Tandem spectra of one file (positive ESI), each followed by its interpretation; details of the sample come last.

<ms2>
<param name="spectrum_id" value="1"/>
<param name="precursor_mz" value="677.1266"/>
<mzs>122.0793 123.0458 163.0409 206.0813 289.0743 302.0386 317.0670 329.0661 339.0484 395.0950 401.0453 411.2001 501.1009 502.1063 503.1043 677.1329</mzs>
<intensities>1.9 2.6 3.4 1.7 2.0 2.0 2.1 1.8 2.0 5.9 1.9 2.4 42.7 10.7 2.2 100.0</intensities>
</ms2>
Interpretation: C28H30NaO18+; most likely C28H30O18 as [M+Na]+. No structure assigned. Estimated probability 0.80. Elutes at 2.1 min.
Peak formulas, by exact mass: m/z 677.1329 C28H30NaO18+ precursor; m/z 501.1009 C22H22NaO12+ loss of C6H8O6; m/z 395.0950 C16H20NaO10+; m/z 329.0661 C17H13O7+

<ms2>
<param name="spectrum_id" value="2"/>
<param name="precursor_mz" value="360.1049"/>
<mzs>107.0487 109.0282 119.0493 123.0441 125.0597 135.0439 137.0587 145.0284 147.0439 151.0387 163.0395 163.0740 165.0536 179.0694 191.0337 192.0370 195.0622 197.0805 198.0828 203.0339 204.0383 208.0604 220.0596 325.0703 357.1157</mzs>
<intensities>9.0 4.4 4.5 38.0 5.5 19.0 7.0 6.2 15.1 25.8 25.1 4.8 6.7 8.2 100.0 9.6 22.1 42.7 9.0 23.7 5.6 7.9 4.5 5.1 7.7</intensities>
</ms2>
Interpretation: Ion formula probably C18H18NO7+. Estimated probability 0.88. Elutes at 1.7 min.
Peak formulas, by exact mass: m/z 325.0703 C18H13O6+ loss of H2O + NH3; m/z 220.0596 C11H10NO4+ loss of C7H8O3; m/z 208.0604 C10H10NO4+ loss of C8H8O3; m/z 203.0339 C11H7O4+ loss of C7H11NO3; m/z 197.0805 C10H13O4+ loss of C8H5NO3; m/z 191.0337 C10H7O4+ loss of C8H11NO3; m/z 179.0694 C10H11O3+ loss of C8H7NO4; m/z 165.0536 C9H9O3+ loss of C9H9NO4; m/z 163.0395 C9H7O3+ loss of C9H11NO4; m/z 151.0387 C8H7O3+; m/z 147.0439 C9H7O2+; m/z 145.0284 C9H5O2+; m/z 137.0587 C8H9O2+; m/z 135.0439 C8H7O2+; m/z 125.0597 C7H9O2+; m/z 123.0441 C7H7O2+; m/z 119.0493 C8H7O+; m/z 109.0282 C6H5O2+; m/z 107.0487 C7H7O+

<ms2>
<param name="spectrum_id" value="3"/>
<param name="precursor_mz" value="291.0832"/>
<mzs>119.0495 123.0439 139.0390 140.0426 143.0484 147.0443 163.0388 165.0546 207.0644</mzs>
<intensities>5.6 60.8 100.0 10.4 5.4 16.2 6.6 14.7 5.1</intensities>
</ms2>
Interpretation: Likely epicatechin, Oc1cc(O)c2c(c1)OC(c1ccc(O)c(O)c1)C(O)C2 (C15H14O6, [M+H]+). Class: Flavonoids. Estimated probability 0.81. Elutes at 1.5 min.
Candidates for C15H14O6 [M+H]+, with the chance of each: epicatechin, Oc1cc(O)c2c(c1)OC(c1ccc(O)c(O)c1)C(O)C2: 0.81; other: 0.19
Peak formulas, by exact mass: m/z 207.0644 C11H11O4+ loss of C4H4O2; m/z 165.0546 C9H9O3+ loss of C6H6O3; m/z 163.0388 C9H7O3+ loss of C6H8O3; m/z 147.0443 C9H7O2+ loss of C6H8O4; m/z 143.0484 C10H7O+ loss of C5H8O5; m/z 139.0390 C7H7O3+ loss of C8H8O3; m/z 123.0439 C7H7O2+ loss of C8H8O4; m/z 119.0495 C8H7O+ loss of C7H8O5

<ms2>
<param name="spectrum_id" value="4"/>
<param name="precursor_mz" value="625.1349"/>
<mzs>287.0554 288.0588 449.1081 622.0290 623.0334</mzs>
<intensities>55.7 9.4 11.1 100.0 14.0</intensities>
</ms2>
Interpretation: C27H29O17+; most likely C27H28O17 as [M+H]+. No structure assigned. Much of the strong signal is not assigned to this ion. Elutes at 2.0 min.

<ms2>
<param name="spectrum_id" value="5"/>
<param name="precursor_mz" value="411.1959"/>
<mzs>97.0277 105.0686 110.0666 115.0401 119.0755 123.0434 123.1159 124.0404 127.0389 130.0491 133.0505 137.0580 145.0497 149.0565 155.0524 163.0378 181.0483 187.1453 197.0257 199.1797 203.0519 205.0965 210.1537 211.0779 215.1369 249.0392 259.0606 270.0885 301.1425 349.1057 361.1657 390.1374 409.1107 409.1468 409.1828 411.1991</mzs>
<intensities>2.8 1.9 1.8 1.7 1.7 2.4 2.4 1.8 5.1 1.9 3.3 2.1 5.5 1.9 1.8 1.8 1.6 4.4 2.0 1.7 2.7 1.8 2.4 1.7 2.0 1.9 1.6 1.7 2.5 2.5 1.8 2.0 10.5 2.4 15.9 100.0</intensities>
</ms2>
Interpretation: Ion formula probably C19H32NaO8+. Elutes at 2.1 min.

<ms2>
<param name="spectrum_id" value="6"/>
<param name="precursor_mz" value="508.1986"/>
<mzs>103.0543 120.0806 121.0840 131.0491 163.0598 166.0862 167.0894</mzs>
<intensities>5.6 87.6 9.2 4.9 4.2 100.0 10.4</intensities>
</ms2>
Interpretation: Fragments with one fitting formula: 120.0806 C8H10N+, 103.0543 C8H7+. Elutes at 0.6 min.

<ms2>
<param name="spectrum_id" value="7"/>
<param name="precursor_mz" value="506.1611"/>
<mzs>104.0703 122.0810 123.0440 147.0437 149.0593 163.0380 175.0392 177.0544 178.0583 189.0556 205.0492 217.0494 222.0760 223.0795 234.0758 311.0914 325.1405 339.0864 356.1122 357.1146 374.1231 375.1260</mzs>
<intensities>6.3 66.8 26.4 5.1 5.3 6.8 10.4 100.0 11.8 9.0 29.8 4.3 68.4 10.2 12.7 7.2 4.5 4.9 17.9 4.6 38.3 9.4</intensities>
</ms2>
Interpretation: Ion formula probably C24H28NO11+. Estimated probability 0.52. Elutes at 1.9 min.
Peak formulas, by exact mass: m/z 374.1231 C19H20NO7+ loss of C5H8O4; m/z 356.1122 C19H18NO6+ loss of C5H10O5; m/z 339.0864 C19H15O6+ loss of C5H13NO5; m/z 311.0914 C18H15O5+ loss of C6H13NO6; m/z 234.0758 C12H12NO4+; m/z 222.0760 C11H12NO4+; m/z 217.0494 C12H9O4+; m/z 205.0492 C11H9O4+; m/z 177.0544 C10H9O3+; m/z 175.0392 C10H7O3+; m/z 163.0380 C9H7O3+; m/z 149.0593 C9H9O2+; m/z 147.0437 C9H7O2+; m/z 123.0440 C7H7O2+

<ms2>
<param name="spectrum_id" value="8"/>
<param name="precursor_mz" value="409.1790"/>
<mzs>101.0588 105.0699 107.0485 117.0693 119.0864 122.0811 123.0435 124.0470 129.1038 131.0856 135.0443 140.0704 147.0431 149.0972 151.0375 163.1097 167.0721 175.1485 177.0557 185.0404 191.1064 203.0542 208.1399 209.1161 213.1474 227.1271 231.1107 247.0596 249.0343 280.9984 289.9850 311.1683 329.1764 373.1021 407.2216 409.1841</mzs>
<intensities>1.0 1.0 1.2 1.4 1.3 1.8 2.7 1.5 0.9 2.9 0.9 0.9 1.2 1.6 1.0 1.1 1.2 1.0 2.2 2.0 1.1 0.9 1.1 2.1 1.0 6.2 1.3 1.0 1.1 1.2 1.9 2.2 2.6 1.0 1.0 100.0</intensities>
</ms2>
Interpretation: Fragments with one fitting formula: 140.0704 C7H10NO2+, 131.0856 C10H11+, 122.0811 C4H12NO3+, 117.0693 C9H9+, 105.0699 C8H9+. Elutes at 1.9 min.

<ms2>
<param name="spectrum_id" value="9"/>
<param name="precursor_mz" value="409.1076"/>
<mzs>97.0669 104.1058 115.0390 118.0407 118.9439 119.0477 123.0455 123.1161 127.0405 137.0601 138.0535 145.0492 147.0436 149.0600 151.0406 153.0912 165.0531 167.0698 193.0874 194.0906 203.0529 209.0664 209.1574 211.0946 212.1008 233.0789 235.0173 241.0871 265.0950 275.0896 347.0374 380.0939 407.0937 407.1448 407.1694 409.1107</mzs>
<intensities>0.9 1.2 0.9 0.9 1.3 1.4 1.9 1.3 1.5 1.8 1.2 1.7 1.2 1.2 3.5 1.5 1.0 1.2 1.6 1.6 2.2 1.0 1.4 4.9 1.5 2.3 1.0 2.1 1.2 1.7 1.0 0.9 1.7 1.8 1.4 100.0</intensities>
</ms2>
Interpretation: Precursor loses C6H8O6 to 233.0789. Fragments with one fitting formula: 153.0912 C9H13O2+, 137.0601 C8H9O2+, 115.0390 C5H7O3+. Elutes at 2.2 min.

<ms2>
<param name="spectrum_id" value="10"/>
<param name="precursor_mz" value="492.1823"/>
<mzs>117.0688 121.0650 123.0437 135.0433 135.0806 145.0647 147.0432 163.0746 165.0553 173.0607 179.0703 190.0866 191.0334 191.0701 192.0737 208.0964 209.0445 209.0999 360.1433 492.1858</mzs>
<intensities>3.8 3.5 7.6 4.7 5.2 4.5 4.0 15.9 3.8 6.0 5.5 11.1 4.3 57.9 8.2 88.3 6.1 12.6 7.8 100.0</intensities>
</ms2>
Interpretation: Ion formula probably C24H30NO10+. Estimated probability 0.63. Elutes at 1.6 min.
Peak formulas, by exact mass: m/z 492.1858 C24H30NO10+ precursor; m/z 360.1433 C19H22NO6+ loss of C5H8O4; m/z 209.0445 C10H9O5+; m/z 208.0964 C11H14NO3+; m/z 191.0701 C11H11O3+; m/z 191.0334 C10H7O4+; m/z 190.0866 C11H12NO2+; m/z 179.0703 C10H11O3+; m/z 165.0553 C9H9O3+; m/z 163.0746 C10H11O2+; m/z 147.0432 C9H7O2+; m/z 145.0647 C10H9O+; m/z 135.0806 C9H11O+; m/z 135.0433 C8H7O2+; m/z 123.0437 C7H7O2+; m/z 121.0650 C8H9O+

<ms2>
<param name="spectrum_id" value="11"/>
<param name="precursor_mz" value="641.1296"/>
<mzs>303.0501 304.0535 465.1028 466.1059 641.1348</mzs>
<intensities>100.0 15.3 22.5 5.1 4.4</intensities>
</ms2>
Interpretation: Tentatively Nelumboside, O=C(O)C1OC(Oc2c(-c3ccc(O)c(O)c3)oc3cc(O)cc(O)c3c2=O)C(O)C(O)C1OC1OC(CO)C(O)C(O)C1O or a related isomer (C27H28O18, [M+H]+). Class: Flavonoids. Estimated probability 0.52. Elutes at 1.8 min.
Peak formulas, by exact mass: m/z 641.1348 C27H29O18+ precursor; m/z 465.1028 C21H21O12+ loss of C6H8O6; m/z 303.0501 C15H11O7+

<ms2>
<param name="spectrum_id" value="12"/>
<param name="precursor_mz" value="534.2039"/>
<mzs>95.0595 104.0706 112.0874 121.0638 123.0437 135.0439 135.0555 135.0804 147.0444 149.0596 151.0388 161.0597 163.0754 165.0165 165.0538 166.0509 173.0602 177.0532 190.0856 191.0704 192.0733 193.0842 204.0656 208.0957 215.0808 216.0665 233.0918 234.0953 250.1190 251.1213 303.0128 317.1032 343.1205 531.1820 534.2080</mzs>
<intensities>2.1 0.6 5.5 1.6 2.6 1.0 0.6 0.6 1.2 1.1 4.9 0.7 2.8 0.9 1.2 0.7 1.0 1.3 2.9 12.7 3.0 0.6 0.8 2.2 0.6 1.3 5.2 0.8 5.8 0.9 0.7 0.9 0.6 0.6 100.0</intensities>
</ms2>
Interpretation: Candidate ion formulas, none certain: C25H32N3O10+ 0.17. Elutes at 1.9 min.

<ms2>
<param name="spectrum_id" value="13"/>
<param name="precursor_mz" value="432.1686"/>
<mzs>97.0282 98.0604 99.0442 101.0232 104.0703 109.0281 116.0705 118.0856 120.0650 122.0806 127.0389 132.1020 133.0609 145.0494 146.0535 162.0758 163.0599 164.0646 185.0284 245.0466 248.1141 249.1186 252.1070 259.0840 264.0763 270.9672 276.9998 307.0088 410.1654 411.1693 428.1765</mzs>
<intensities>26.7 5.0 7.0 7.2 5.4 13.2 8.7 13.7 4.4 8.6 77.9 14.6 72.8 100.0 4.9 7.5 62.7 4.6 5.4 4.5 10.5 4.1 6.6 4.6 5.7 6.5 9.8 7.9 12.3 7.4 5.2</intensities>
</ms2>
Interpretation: Fragments with one fitting formula: 132.1020 C6H14NO2+, 127.0389 C6H7O3+, 122.0806 C4H12NO3+, 118.0856 C5H12NO2+, 116.0705 C5H10NO2+, 109.0281 C6H5O2+, 104.0703 C4H10NO2+, 101.0232 C4H5O3+, 99.0442 C5H7O2+, 97.0282 C5H5O2+. Elutes at 0.5 min.

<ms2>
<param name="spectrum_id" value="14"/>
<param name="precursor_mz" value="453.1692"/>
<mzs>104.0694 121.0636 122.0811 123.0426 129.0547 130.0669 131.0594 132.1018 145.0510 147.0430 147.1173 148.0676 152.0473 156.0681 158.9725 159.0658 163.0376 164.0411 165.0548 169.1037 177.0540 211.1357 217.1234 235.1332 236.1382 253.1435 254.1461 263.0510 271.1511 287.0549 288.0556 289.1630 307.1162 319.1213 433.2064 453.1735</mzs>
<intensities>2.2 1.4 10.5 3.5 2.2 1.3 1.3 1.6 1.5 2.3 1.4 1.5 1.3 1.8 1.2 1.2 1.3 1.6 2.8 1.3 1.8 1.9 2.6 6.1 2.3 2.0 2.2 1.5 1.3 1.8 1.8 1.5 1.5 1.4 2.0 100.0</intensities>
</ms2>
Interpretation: Composition C20H30NaO10+; not identified further. This ion alone may not settle the call. Elutes at 2.3 min.

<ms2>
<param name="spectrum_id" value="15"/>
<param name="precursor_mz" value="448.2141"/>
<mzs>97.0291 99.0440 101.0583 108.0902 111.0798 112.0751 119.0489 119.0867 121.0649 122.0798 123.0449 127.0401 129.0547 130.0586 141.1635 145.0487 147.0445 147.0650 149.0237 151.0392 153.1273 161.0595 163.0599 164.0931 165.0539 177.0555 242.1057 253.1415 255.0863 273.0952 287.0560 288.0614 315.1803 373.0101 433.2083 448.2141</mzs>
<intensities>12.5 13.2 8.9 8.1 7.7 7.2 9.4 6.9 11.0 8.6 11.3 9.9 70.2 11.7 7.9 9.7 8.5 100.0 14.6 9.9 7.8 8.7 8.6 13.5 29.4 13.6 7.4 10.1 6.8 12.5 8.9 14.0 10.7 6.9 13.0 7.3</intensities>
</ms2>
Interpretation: Tentatively 2-Phenylethyl D-rutinoside, CC1OC(OCC2OC(OCCc3ccccc3)C(O)C(O)C2O)C(O)C(O)C1O or a related isomer (C20H30O10, [M+NH4]+). Estimated probability 0.59. Elutes at 2.3 min.
Candidates for C20H30O10 [M+NH4]+, with the chance of each: CC1OC(OC2C(OCCc3ccccc3)OC(CO)C(O)C2O)C(O)C(O)C1O: 0.15; CC1OC(OC2C(O)C(CO)OC(OCCc3ccccc3)C2O)C(O)C(O)C1O: 0.07; 2-Phenylethyl D-rutinoside, CC1OC(OCC2OC(OCCc3ccccc3)C(O)C(O)C2O)C(O)C(O)C1O: 0.07; CC1(O)COC(OCC2OC(OCCc3ccccc3)C(O)C(O)C2O)C(O)C1O: 0.07; other: 0.64
Peak formulas, by exact mass: m/z 448.2141 C20H34NO10+ precursor; m/z 315.1803 C16H27O6+ loss of C4H7NO4; m/z 255.0863 C12H15O6+ loss of C8H19NO4; m/z 165.0539 C9H9O3+; m/z 163.0599 C6H11O5+; m/z 161.0595 C10H9O2+; m/z 153.1273 C10H17O+; m/z 151.0392 C8H7O3+; m/z 149.0237 C8H5O3+; m/z 147.0650 C6H11O4+; m/z 147.0445 C9H7O2+; m/z 145.0487 C6H9O4+; m/z 141.1635 C10H21+; m/z 129.0547 C6H9O3+; m/z 123.0449 C7H7O2+; m/z 121.0649 C8H9O+; m/z 119.0489 C8H7O+; m/z 111.0798 C7H11O+; m/z 99.0440 C5H7O2+; m/z 97.0291 C5H5O2+

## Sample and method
Organism: Alchemilla alpina
Mass spectrometer: maXis
Preparation in this study: Aerial parts freeze-dried, then extracted three times with methanol; analysed by LC-MS on a maXis instrument.
Run details: material: aerial parts (freeze-dried); extract: methanol, 3 extractions; method: maXis LC-MS
Project: Alchemilla alpina aerial extract
